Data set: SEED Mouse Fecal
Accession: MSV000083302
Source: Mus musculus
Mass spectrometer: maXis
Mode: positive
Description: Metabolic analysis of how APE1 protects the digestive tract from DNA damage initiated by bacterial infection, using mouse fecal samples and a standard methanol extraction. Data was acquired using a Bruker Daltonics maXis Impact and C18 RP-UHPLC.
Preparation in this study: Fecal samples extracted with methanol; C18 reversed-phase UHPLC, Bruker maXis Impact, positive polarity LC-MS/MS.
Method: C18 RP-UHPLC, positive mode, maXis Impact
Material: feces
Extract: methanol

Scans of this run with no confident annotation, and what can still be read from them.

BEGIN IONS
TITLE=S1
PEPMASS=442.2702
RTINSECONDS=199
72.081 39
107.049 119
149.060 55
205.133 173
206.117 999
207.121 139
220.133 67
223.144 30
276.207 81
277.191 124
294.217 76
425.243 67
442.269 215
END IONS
Ion C25H36N3O4+, likely [M+H]+ of C25H35N3O4; structure open. Likely class: Phenols. Confidence 0.88.
Peak assignments: m/z 442.269 C25H36N3O4+ precursor; m/z 425.243 C25H33N2O4+ loss of NH3; m/z 276.207 C16H26N3O+; m/z 220.133 C13H18NO2+; m/z 206.117 C12H16NO2+; m/z 205.133 C12H17N2O+; m/z 149.060 C9H9O2+; m/z 107.049 C7H7O+
Possible structures for C25H35N3O4 [M+H]+ (probability): NCCCCN(CCCNC(=O)CCc1ccc(O)cc1)C(=O)CCc1ccc(O)cc1 (in silico) (11%); O=C(CCc1ccc(O)cc1)NCCCCNCCCNC(=O)CCc1ccc(O)cc1 (in silico) (5%); other (84%)

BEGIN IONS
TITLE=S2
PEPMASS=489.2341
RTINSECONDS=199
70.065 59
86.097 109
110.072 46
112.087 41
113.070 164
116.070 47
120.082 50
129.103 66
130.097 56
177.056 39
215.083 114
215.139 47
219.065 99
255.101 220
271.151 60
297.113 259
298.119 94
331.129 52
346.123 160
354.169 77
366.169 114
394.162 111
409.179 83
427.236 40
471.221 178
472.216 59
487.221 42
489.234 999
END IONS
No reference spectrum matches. Formula candidates: C24H33N4O7+ (96% of fragment height). Losses from the precursor: H2O to 471.221. Low-mass fragments fit 129.103 C6H13N2O+, 116.070 C5H10NO2+, 86.097 C5H12N+, 70.065 C4H8N+. Often a marker: 86.097 (leucine or isoleucine immonium), 70.065 (proline immonium); isomers are possible.

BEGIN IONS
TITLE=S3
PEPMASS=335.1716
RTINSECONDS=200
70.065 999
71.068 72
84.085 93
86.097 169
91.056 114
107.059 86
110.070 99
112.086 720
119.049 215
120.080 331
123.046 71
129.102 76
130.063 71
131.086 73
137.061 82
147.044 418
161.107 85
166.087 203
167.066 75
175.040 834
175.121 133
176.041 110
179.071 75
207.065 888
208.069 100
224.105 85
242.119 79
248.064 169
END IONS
Ion C16H23N4O4+, likely [M+H]+ of C16H22N4O4; structure open. Confidence 0.79.
Peak assignments: m/z 248.064 C11H10N3O4+ loss of C5H13N; m/z 224.105 C15H14NO+; m/z 207.065 C11H11O4+; m/z 179.071 C10H11O3+; m/z 175.121 C11H15N2+; m/z 175.040 C10H7O3+; m/z 166.087 C9H12NO2+; m/z 161.107 C10H13N2+; m/z 147.044 C9H7O2+; m/z 137.061 C8H9O2+; m/z 131.086 C10H11+; m/z 130.063 C9H8N+; m/z 129.102 C6H13N2O+; m/z 120.080 C8H10N+; m/z 119.049 C8H7O+; m/z 112.086 C5H10N3+; m/z 110.070 C5H8N3+; m/z 107.059 C6H7N2+; m/z 86.097 C5H12N+; m/z 70.065 C4H8N+
Possible structures for C16H22N4O4 [M+H]+ (probability): COc1cc(C=CC(=O)NC2CCCN2C(=N)N)cc(OC)c1O (in silico) (14%); other (86%)

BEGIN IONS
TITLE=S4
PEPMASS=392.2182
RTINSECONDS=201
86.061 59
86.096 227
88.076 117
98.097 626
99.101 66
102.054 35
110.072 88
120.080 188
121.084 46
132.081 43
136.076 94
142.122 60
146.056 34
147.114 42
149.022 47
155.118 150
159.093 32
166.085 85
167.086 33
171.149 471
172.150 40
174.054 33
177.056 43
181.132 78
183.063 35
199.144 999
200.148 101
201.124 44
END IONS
Ion formula probably C20H30N3O5+. Confidence 0.62.
Peak assignments: m/z 199.144 C10H19N2O2+; m/z 181.132 C10H17N2O+; m/z 177.056 C10H9O3+; m/z 171.149 C9H19N2O+; m/z 166.085 C9H12NO2+; m/z 155.118 C8H15N2O+; m/z 149.022 C8H5O3+; m/z 142.122 C8H16NO+; m/z 136.076 C8H10NO+; m/z 132.081 C9H10N+; m/z 120.080 C8H10N+; m/z 110.072 C5H8N3+; m/z 98.097 C6H12N+; m/z 88.076 C4H10NO+; m/z 86.096 C5H12N+; m/z 86.061 C4H8NO+

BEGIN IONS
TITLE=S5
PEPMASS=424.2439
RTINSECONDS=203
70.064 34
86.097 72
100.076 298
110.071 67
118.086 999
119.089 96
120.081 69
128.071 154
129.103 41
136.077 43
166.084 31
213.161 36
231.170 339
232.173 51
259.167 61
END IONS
Ion C21H34N3O6+, likely [M+H]+ of C21H33N3O6; structure open. Likely class: Carboxylic acids and derivatives. A better scan would help confirm this. Confidence 0.86.
Peak assignments: m/z 231.170 C11H23N2O3+; m/z 129.103 C6H13N2O+; m/z 128.071 C6H10NO2+; m/z 120.081 C8H10N+; m/z 118.086 C5H12NO2+; m/z 110.071 C5H8N3+; m/z 100.076 C5H10NO+; m/z 86.097 C5H12N+

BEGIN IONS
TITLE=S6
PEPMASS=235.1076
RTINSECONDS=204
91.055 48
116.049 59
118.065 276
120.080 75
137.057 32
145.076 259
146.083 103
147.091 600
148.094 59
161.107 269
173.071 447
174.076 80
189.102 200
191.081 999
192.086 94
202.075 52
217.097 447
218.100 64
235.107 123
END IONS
[M+H]+ of C12H14N2O3; best candidate, uncertain: 4-(2-hydroxyethyl)-6,7-dimethyl-1H-quinoxaline-2,3-dione, Cc1cc2[nH]c(=O)c(=O)n(CCO)c2cc1C. Confidence 0.58.
Peak assignments: m/z 235.107 C12H15N2O3+ precursor; m/z 217.097 C12H13N2O2+ loss of H2O; m/z 191.081 C10H11N2O2+ loss of C2H4O; m/z 189.102 C11H13N2O+ loss of CH2O2; m/z 173.071 C10H9N2O+ loss of C2H6O2; m/z 161.107 C10H13N2+ loss of C2H2O3; m/z 147.091 C9H11N2+ loss of C3H4O3; m/z 145.076 C9H9N2+ loss of C3H6O3; m/z 120.080 C8H10N+; m/z 118.065 C8H8N+; m/z 116.049 C8H6N+; m/z 91.055 C7H7+
Possible structures for C12H14N2O3 [M+H]+ (probability): 4-(2-hydroxyethyl)-6,7-dimethyl-1H-quinoxaline-2,3-dione, Cc1cc2[nH]c(=O)c(=O)n(CCO)c2cc1C (58%); other (42%)

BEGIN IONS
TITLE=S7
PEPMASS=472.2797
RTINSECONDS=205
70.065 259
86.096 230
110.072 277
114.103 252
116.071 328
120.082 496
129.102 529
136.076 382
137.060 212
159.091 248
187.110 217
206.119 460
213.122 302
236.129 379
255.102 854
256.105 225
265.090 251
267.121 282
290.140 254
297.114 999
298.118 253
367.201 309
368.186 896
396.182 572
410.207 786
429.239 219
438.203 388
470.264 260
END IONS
Ion C26H38N3O5+, likely [M+H]+ of C26H37N3O5; structure open. Likely class: Phenols. A better scan would help confirm this. Confidence 0.88.
Peak assignments: m/z 429.239 C24H33N2O5+ loss of C2H5N; m/z 410.207 C23H28N3O4+ loss of C3H10O; m/z 368.186 C22H26NO4+; m/z 367.201 C22H27N2O3+; m/z 297.114 C18H17O4+; m/z 290.140 C16H20NO4+; m/z 267.121 C14H19O5+; m/z 255.102 C16H15O3+; m/z 236.129 C13H18NO3+; m/z 213.122 C10H17N2O3+; m/z 187.110 C13H15O+; m/z 159.091 C10H11N2+; m/z 137.060 C8H9O2+; m/z 136.076 C8H10NO+; m/z 129.102 C6H13N2O+; m/z 120.082 C8H10N+; m/z 116.071 C5H10NO2+; m/z 114.103 C5H12N3+; m/z 86.096 C5H12N+; m/z 70.065 C4H8N+
Possible structures for C26H37N3O5 [M+H]+ (probability): COc1cc(CCC(=O)NCCCN(CCCCN)C(=O)CCc2ccc(O)cc2)ccc1O (in silico) (11%); COc1cc(CCC(=O)N(CCCCN)CCCNC(=O)CCc2ccc(O)cc2)ccc1O (in silico) (4%); other (85%)

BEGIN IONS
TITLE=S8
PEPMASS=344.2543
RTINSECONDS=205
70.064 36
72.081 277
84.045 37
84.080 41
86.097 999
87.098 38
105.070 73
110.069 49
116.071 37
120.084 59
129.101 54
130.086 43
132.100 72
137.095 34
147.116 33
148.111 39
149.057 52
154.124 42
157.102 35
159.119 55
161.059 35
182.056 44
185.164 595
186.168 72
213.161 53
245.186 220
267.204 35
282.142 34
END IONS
[M+H]+ of C17H33N3O4; a weak lead is Val-Leu-Ile, CCC(C)C(NC(=O)C(CC(C)C)NC(=O)C(N)C(C)C)C(=O)O or something close to it. Likely class: Polypeptides. Confidence 0.51.
Peak assignments: m/z 245.186 C12H25N2O3+ loss of C5H9NO; m/z 185.164 C10H21N2O+; m/z 132.100 C6H14NO2+; m/z 130.086 C6H12NO2+; m/z 129.101 C6H13N2O+; m/z 110.069 C5H8N3+; m/z 105.070 C8H9+; m/z 86.097 C5H12N+; m/z 84.080 C5H10N+; m/z 72.081 C4H10N+
Possible structures for C17H33N3O4 [M+H]+ (probability): Val-Ile-Ile, CCC(C)C(NC(=O)C(NC(=O)C(N)C(C)C)C(C)CC)C(=O)O (6%); Val-Ile-Leu, CCC(C)C(NC(=O)C(N)C(C)C)C(=O)NC(CC(C)C)C(=O)O (4%); Val-Leu-Ile, CCC(C)C(NC(=O)C(CC(C)C)NC(=O)C(N)C(C)C)C(=O)O (3%); other (87%)

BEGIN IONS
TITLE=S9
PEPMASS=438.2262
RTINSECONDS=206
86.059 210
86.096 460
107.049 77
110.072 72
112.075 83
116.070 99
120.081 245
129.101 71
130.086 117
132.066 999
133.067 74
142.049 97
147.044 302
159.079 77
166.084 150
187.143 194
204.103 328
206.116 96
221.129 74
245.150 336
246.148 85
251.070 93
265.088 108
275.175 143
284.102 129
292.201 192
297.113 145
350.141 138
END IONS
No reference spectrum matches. Formula candidates: C26H32NO5+ (91% of fragment height). Assuming C26H32NO5+: fragments: 350.141 C21H20NO4+, 297.113 C18H17O4+, 275.175 C21H23+, 251.070 C16H11O3+, 246.148 C15H20NO2+, 245.150 C16H21O2+, 206.116 C12H16NO2+, 204.103 C12H14NO2+, 166.084 C9H12NO2+, 159.079 C11H11O+, 147.044 C9H7O2+, 142.049 C6H8NO3+, 132.066 C5H10NO3+, 130.086 C6H12NO2+, 120.081 C8H10N+, 116.070 C5H10NO2+, 112.075 C6H10NO+, 107.049 C7H7O+, 86.096 C5H12N+, 86.059 C4H8NO+.

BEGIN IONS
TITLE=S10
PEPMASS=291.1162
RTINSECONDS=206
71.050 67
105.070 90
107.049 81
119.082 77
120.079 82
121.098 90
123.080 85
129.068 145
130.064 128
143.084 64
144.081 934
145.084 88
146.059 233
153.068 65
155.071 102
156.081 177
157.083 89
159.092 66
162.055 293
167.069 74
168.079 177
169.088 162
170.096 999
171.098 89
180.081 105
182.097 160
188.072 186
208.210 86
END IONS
Ion C15H19N2O2S+, likely [M+H]+ of C15H18N2O2S; structure open. Confidence 0.83.
Peak assignments: m/z 188.072 C8H14NO2S+; m/z 180.081 C13H10N+; m/z 170.096 C12H12N+; m/z 168.079 C12H10N+; m/z 162.055 C9H8NO2+; m/z 156.081 C11H10N+; m/z 146.059 C9H8NO+; m/z 144.081 C10H10N+; m/z 143.084 C11H11+; m/z 130.064 C9H8N+; m/z 129.068 C10H9+; m/z 121.098 C4H13N2O2+; m/z 120.079 C8H10N+; m/z 119.082 C4H11N2O2+; m/z 107.049 C7H7O+; m/z 105.070 C8H9+; m/z 71.050 C4H7O+
Possible structures for C15H18N2O2S [M+H]+ (probability): CSCCC1NC(C(=O)O)Cc2c1[nH]c1ccccc21 (in silico) (18%); other (82%)

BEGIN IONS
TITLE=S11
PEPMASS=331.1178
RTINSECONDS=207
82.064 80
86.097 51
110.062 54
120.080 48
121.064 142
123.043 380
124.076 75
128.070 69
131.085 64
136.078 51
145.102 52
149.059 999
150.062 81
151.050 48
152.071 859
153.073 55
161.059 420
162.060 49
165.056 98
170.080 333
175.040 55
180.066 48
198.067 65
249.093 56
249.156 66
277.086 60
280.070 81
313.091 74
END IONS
Ion formula probably C18H19O6+. A better scan would help confirm this. Confidence 0.76.
Peak assignments: m/z 277.086 C18H13O3+ loss of 3 H2O; m/z 175.040 C10H7O3+; m/z 161.059 C10H9O2+; m/z 149.059 C9H9O2+; m/z 145.102 C11H13+; m/z 131.085 C10H11+; m/z 123.043 C7H7O2+; m/z 121.064 C8H9O+

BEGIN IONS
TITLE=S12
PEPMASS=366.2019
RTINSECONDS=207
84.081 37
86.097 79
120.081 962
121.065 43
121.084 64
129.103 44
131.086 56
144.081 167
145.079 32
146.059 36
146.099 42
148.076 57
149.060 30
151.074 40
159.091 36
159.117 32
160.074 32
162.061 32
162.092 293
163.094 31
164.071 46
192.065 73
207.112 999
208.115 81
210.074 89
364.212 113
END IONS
Ion C18H28N3O5+, likely [M+H]+ of C18H27N3O5; structure open. Likely class: Polypeptides. Confidence 0.96.
Peak assignments: m/z 210.074 C10H12NO4+; m/z 207.112 C11H15N2O2+; m/z 192.065 C10H10NO3+; m/z 164.071 C9H10NO2+; m/z 162.092 C10H12NO+; m/z 151.074 C9H11O2+; m/z 148.076 C9H10NO+; m/z 144.081 C10H10N+; m/z 131.086 C10H11+; m/z 129.103 C6H13N2O+; m/z 121.065 C8H9O+; m/z 120.081 C8H10N+; m/z 86.097 C5H12N+
Possible structures for C18H27N3O5 [M+H]+ (probability): Ser-Phe-Leu, CC(C)CC(NC(=O)C(Cc1ccccc1)NC(=O)C(N)CO)C(=O)O (23%); Ser-Phe-Ile, CCC(C)C(NC(=O)C(Cc1ccccc1)NC(=O)C(N)CO)C(=O)O (15%); other (62%)

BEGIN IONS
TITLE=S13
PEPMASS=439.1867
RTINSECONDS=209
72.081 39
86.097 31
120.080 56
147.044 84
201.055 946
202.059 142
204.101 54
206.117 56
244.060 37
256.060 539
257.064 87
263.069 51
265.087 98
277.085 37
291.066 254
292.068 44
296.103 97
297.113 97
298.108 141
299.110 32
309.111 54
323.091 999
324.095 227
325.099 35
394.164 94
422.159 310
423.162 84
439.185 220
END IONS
Ion C24H27N2O6+, likely [M+H]+ of C24H26N2O6; structure open. Confidence 0.84.
Peak assignments: m/z 439.185 C24H27N2O6+ precursor; m/z 422.159 C24H24NO6+ loss of NH3; m/z 394.164 C23H24NO5+ loss of CH3NO; m/z 323.091 C19H15O5+; m/z 309.111 C19H17O4+; m/z 298.108 C17H16NO4+; m/z 291.066 C18H11O4+; m/z 265.087 C17H13O3+; m/z 263.069 C17H11O3+; m/z 256.060 C14H10NO4+; m/z 206.117 C12H16NO2+; m/z 204.101 C12H14NO2+; m/z 201.055 C12H9O3+; m/z 147.044 C9H7O2+; m/z 120.080 C8H10N+

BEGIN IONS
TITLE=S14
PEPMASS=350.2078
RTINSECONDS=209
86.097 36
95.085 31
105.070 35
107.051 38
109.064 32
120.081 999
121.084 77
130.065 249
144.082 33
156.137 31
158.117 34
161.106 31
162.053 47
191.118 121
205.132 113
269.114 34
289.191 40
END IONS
Ion formula probably C18H28N3O4+. Confidence 0.66.
Peak assignments: m/z 289.191 C17H25N2O2+ loss of CH3NO2; m/z 205.132 C12H17N2O+; m/z 191.118 C11H15N2O+; m/z 162.053 C9H8NO2+; m/z 130.065 C9H8N+; m/z 120.081 C8H10N+

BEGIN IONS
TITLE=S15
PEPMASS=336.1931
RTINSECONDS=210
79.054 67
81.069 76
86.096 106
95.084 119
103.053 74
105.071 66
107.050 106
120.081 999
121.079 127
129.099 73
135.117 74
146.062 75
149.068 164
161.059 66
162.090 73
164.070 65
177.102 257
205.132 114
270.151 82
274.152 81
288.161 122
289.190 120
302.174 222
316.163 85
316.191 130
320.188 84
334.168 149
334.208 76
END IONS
Ion C17H26N3O4+, likely [M+H]+ of C17H25N3O4; structure open. A better scan would help confirm this. Confidence 0.74.
Peak assignments: m/z 274.152 C15H20N3O2+ loss of C2H6O2; m/z 205.132 C12H17N2O+; m/z 177.102 C10H13N2O+; m/z 164.070 C9H10NO2+; m/z 162.090 C10H12NO+; m/z 161.059 C10H9O2+; m/z 135.117 C10H15+; m/z 120.081 C8H10N+; m/z 107.050 C7H7O+; m/z 105.071 C8H9+; m/z 103.053 C8H7+; m/z 95.084 C7H11+; m/z 86.096 C5H12N+; m/z 81.069 C6H9+; m/z 79.054 C6H7+
Possible structures for C17H25N3O4 [M+H]+ (probability): Phe-Ala-Val, CC(NC(=O)C(N)Cc1ccccc1)C(=O)NC(C(=O)O)C(C)C (11%); Leu-Gly-Phe, CC(C)CC(N)C(=O)NCC(=O)NC(Cc1ccccc1)C(=O)O (4%); Gly-Phe-Leu, CC(C)CC(NC(=O)C(Cc1ccccc1)NC(=O)CN)C(=O)O (3%); Phe-Gly-Ile, CCC(C)C(NC(=O)CNC(=O)C(N)Cc1ccccc1)C(=O)O (3%); Gly-Leu-Phe, CC(C)CC(NC(=O)CN)C(=O)NC(Cc1ccccc1)C(=O)O (3%); other (76%)
